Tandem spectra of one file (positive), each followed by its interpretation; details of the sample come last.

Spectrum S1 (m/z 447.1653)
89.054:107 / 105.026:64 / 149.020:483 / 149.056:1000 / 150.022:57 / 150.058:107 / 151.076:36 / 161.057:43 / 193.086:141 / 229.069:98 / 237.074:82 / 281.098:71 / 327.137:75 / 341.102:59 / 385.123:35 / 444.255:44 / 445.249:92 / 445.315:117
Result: Tentative composition C23H27O9+. A better scan would help confirm this. Much of the strong signal is not assigned to this ion. Retention time: 220 s.

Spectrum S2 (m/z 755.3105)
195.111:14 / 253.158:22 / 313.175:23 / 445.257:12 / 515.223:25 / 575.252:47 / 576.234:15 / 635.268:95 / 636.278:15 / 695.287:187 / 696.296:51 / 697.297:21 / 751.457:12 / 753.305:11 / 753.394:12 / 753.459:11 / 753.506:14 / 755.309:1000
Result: Tentative composition C34H52NaO17+. Retention time: 229 s.
Assigned peaks: 253.158 C18H21O+; 313.175 C18H26NaO3+; 755.309 C34H52NaO17+ precursor

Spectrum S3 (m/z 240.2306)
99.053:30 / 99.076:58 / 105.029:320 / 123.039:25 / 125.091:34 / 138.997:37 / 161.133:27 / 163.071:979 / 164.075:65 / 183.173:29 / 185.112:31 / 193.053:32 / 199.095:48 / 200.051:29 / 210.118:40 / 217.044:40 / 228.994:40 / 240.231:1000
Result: Tentative composition C15H30NO+. May be an in-source fragment. Much of the strong signal is not assigned to this ion. Retention time: 220 s.

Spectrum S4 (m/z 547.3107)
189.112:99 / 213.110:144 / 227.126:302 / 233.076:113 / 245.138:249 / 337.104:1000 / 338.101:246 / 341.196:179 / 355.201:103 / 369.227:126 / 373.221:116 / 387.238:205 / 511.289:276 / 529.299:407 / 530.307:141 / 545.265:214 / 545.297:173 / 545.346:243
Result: Precursor loses H2O to 529.299, 2 H2O to 511.289. Ranked ion formulas (unconfirmed): C28H43N4O7+ (score 0.09, explains 84%). Retention time: 223 s.

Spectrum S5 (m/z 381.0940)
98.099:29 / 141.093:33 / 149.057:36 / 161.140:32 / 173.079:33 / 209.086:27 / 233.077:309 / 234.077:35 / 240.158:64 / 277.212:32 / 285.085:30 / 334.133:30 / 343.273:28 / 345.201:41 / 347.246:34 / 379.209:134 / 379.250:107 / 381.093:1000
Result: By mass alone: 161.140 C6H17N4O+. Retention time: 216 s.

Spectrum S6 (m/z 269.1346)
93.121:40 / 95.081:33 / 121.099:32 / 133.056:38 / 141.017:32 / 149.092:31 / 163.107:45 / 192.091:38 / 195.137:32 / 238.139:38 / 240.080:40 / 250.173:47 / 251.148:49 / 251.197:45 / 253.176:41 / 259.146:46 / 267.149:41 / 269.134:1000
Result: Tentative composition C12H22NaO5+. Another ion of the same compound would help confirm this. Retention time: 227 s.

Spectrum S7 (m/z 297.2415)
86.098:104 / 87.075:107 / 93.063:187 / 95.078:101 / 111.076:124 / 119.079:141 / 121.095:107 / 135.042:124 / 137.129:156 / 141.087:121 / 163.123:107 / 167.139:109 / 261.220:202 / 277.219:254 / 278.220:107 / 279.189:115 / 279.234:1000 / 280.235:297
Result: Precursor loses 2 H2O to 261.220. By mass alone: 86.098 C5H12N+. Retention time: 228 s.

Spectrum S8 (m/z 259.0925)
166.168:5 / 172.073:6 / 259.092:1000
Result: Tentative composition C13H16NaO4+. A better scan would help confirm this. Retention time: 213 s.

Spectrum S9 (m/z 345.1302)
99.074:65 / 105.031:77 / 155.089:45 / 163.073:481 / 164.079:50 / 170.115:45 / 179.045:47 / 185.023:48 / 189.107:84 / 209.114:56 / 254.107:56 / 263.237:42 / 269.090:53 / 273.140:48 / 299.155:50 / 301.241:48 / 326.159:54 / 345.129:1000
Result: Tentative composition C17H22NaO6+. Retention time: 217 s.
Assigned peaks: 105.031 C5H6NaO+; 163.073 C8H12NaO2+; 179.045 C11H8NaO+; 345.129 C17H22NaO6+ precursor

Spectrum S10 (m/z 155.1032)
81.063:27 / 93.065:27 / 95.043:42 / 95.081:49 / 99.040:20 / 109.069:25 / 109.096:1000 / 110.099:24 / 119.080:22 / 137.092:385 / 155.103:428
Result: Precursor loses H2O to 137.092, CH2O2 to 109.096. Retention time: 213 s.

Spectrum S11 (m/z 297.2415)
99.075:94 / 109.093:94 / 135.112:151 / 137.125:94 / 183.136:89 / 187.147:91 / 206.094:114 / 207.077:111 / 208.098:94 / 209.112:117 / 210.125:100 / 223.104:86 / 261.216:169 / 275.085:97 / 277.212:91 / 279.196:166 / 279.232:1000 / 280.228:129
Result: Tentative composition C18H33O3+. Retention time: 227 s.
Assigned peaks: 183.136 C11H19O2+; 279.232 C18H31O2+ loss of H2O

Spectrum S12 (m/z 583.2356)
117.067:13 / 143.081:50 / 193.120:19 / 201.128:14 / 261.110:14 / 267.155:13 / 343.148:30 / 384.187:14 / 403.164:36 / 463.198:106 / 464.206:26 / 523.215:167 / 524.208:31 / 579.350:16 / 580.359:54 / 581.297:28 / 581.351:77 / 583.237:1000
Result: Tentative composition C26H40NaO13+. A better scan would help confirm this. Retention time: 217 s.
Assigned peaks: 201.128 C14H17O+; 343.148 C18H24NaO5+; 463.198 C24H31O9+; 583.237 C26H40NaO13+ precursor

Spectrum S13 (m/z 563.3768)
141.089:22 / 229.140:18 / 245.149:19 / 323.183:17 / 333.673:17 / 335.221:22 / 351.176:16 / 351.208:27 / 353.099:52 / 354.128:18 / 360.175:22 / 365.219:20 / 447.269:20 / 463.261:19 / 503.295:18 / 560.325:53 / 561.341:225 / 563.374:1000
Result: Tentative composition C27H56NaO10+. Another ion of the same compound would help confirm this. Retention time: 225 s.

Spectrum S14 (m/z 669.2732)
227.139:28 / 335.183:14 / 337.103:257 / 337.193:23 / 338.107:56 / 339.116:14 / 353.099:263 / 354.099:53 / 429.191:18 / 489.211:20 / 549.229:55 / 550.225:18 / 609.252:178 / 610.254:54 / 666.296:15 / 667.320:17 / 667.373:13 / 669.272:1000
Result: Tentative composition C30H46NaO15+. Retention time: 224 s.
Assigned peaks: 227.139 C14H20NaO+; 669.272 C30H46NaO15+ precursor

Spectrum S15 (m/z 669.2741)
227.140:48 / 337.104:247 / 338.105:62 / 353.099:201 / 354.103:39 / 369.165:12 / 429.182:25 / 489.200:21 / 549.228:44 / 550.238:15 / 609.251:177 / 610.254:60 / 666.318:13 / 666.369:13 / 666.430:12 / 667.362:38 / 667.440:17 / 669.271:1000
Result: Tentative composition C30H46NaO15+. Retention time: 223 s.
Assigned peaks: 369.165 C20H26NaO5+; 429.182 C22H30NaO7+; 669.271 C30H46NaO15+ precursor

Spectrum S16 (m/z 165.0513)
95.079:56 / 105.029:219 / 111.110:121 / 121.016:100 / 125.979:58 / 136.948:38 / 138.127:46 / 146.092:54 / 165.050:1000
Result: Tentative composition C7H10NaO3+. A better scan would help confirm this. Retention time: 221 s.

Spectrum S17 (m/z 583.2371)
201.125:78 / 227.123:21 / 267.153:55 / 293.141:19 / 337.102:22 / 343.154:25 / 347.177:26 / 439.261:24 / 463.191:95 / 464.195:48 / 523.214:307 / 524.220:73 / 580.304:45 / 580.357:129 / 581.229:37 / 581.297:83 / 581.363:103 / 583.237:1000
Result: Tentative composition C26H40NaO13+. A better scan would help confirm this. Retention time: 215 s.
Assigned peaks: 227.123 C10H20NaO4+; 267.153 C13H24NaO4+; 523.214 C24H36NaO11+ loss of C2H4O2; 583.237 C26H40NaO13+ precursor

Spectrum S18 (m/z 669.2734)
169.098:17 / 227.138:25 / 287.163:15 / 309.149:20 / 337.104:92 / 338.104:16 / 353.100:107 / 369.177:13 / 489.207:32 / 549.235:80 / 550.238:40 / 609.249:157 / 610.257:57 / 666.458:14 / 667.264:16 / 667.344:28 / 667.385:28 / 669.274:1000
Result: Tentative composition C30H46NaO15+. Retention time: 225 s.
Assigned peaks: 227.138 C14H20NaO+; 309.149 C20H21O3+; 369.177 C15H29O10+; 489.207 C24H34NaO9+; 549.235 C28H37O11+; 609.249 C28H42NaO13+ loss of C2H4O2; 669.274 C30H46NaO15+ precursor

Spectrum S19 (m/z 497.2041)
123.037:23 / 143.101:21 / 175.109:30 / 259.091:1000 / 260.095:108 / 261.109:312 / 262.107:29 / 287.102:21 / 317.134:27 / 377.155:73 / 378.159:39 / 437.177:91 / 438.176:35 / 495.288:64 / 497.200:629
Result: Tentative composition C22H34NaO11+. A better scan would help confirm this. Retention time: 212 s.
Assigned peaks: 259.091 C13H16NaO4+; 437.177 C20H30NaO9+ loss of C2H4O2; 497.200 C22H34NaO11+ precursor

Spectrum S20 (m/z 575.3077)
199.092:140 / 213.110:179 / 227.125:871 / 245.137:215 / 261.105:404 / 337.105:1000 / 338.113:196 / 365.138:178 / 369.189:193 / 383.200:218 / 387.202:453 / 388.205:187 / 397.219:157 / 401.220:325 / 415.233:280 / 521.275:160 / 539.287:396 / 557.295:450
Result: Ion formula C28H47O12+; adduct and structure open. Class: Glycerolipids. Retention time: 227 s.
Assigned peaks: 213.110 C11H17O4+; 227.125 C12H19O4+; 245.137 C12H21O5+; 369.189 C19H29O7+; 387.202 C19H31O8+; 397.219 C21H33O7+; 415.233 C21H35O8+; 521.275 C28H41O9+ loss of 3 H2O; 539.287 C28H43O10+ loss of 2 H2O; 557.295 C28H45O11+ loss of H2O

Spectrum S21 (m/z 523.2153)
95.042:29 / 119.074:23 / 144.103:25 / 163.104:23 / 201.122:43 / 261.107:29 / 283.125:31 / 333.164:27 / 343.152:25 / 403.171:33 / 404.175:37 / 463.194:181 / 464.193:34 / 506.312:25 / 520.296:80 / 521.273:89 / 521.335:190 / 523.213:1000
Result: Tentative composition C24H36NaO11+. A better scan would help confirm this. Retention time: 215 s.

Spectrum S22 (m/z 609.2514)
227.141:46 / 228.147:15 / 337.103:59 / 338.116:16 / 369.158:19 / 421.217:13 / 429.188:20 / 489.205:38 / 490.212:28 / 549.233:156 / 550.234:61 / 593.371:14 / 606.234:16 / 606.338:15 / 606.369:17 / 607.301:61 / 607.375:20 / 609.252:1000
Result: Tentative composition C28H42NaO13+. Retention time: 222 s.
Possible structures for C28H42O13 [M+Na]+ (probability): Taxumairol O, CC(=O)OC1CC2(O)C(O)C3C(O)(CO)C(O)CC(OC(C)=O)C3(C)C(OC(C)=O)C(OC(C)=O)C(=C1C)C2(C)C: 0.14; something else: 0.86
Assigned peaks: 429.188 C22H30NaO7+; 609.252 C28H42NaO13+ precursor

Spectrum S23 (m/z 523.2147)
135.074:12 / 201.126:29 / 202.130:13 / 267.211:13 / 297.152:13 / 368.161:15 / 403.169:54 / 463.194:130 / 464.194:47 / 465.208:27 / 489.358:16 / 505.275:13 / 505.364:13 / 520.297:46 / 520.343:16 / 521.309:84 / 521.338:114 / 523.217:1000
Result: Tentative composition C24H36NaO11+. Retention time: 215 s.

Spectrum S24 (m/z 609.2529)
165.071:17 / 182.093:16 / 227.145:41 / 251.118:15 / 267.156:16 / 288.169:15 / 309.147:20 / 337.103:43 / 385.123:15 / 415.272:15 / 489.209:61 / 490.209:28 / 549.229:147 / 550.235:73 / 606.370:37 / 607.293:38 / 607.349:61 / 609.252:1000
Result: Tentative composition C28H42NaO13+. A better scan would help confirm this. Retention time: 223 s.
Assigned peaks: 385.123 C19H22NaO7+; 549.229 C26H38NaO11+ loss of C2H4O2; 609.252 C28H42NaO13+ precursor

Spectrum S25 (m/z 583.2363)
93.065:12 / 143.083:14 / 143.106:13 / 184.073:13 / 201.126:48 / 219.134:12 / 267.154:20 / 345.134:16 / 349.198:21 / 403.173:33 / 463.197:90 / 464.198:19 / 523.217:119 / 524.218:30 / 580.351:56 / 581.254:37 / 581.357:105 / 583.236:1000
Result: Tentative composition C26H40NaO13+. A better scan would help confirm this. Retention time: 216 s.
Assigned peaks: 143.106 C8H15O2+; 219.134 C12H20NaO2+; 267.154 C13H24NaO4+; 345.134 C12H25O11+; 403.173 C20H28NaO7+; 463.197 C24H31O9+; 583.236 C26H40NaO13+ precursor

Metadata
Organism or sample type: Homo sapiens
MS platform: maXis
Clinical group: healthy
Material: skin
Study: DrugMetabolism
MassIVE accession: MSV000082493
